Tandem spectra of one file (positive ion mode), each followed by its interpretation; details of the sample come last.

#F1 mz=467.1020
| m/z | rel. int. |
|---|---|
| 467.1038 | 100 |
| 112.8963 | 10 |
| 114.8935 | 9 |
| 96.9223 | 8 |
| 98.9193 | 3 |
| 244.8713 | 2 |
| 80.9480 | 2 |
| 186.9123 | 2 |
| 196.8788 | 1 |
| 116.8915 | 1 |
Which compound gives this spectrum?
Reads as inorganic or metal-containing ion. Confidence 0.80. Eluted at 0.7 min. Energy setting: 35.

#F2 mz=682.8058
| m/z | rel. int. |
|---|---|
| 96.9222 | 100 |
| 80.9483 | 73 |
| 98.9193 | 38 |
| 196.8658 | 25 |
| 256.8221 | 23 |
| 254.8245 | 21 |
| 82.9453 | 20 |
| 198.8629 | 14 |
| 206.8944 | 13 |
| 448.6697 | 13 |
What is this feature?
Reads as inorganic or metal-containing ion. Confidence 0.80. The spectrum may be mixed. Eluted at 0.7 min. Energy setting: 35.

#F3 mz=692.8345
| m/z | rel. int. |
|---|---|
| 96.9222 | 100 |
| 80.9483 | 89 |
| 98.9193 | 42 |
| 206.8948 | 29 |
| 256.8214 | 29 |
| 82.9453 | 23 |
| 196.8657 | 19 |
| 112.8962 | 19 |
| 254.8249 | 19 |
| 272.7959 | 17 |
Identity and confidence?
Reads as inorganic or metal-containing ion. Confidence 0.80. The spectrum may be mixed. Eluted at 0.6 min. Energy setting: 35.

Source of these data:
Organism: Vibrio cholerae
Mass spectrometer: Thermo Fusion Orbitrap
This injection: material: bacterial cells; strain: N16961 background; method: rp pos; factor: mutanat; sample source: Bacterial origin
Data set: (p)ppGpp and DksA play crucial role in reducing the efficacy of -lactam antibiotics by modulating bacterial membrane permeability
